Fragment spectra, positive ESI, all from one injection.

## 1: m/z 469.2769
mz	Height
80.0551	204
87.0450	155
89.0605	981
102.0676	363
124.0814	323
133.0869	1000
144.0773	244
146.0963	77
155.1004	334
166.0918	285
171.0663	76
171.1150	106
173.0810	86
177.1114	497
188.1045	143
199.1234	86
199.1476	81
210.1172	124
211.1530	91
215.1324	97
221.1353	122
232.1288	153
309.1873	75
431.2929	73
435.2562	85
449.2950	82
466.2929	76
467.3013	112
Small ions: 146.0963 C10H12N+, 144.0773 C5H10N3O2+, 133.0869 C6H13O3+, 89.0605 C4H9O2+, 87.0450 C4H7O2+. Commonly read as 133.0869 (polyethylene glycol unit), 89.0605 (polyethylene glycol unit), though other structures fit. Eluted at 224 s.

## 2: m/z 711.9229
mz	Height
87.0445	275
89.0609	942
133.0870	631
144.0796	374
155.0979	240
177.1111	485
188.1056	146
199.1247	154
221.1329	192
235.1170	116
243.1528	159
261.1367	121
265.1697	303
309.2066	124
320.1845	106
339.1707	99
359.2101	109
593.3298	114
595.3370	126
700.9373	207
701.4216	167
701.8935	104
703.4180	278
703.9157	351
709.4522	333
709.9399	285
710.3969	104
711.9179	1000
Small ions: 133.0870 C6H13O3+, 89.0609 C4H9O2+, 87.0445 C4H7O2+. Commonly read as 133.0870 (polyethylene glycol unit), 89.0609 (polyethylene glycol unit), though other structures fit. Eluted at 224 s.

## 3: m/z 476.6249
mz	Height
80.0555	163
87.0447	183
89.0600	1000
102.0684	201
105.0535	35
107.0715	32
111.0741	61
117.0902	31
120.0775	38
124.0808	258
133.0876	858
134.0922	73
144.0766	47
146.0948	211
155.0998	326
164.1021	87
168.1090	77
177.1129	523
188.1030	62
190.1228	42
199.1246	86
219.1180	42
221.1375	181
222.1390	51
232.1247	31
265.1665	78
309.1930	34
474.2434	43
Small ions: 89.0600 C4H9O2+, 87.0447 C4H7O2+. Commonly read as 89.0600 (polyethylene glycol unit), though other structures fit. Eluted at 225 s.

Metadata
Organism: Homo sapiens
MS platform: maXis
Study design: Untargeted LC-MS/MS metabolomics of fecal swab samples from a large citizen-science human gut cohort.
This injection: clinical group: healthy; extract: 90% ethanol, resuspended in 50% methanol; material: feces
Title: AmericanGut3K dataset
MassIVE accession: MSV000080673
